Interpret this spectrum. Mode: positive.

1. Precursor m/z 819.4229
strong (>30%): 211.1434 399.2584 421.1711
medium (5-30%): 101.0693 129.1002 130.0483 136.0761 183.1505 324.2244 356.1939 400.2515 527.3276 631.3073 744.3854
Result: Fragments with one fitting formula: 136.0761 C8H10NO+. Commonly read as 136.0761 (tyrosine immonium), though other structures fit. Elutes at 208 s.

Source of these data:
Organism: Mus musculus
Instrument: maXis
Health: healthy
Material: stomach
Background: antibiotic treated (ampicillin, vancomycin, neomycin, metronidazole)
Treatment: gavage of Taurocholic acid
Method: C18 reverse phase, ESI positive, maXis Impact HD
Extract: methanol-water (7:3)
Project: Antibiotic Mice All Tissue
Accession: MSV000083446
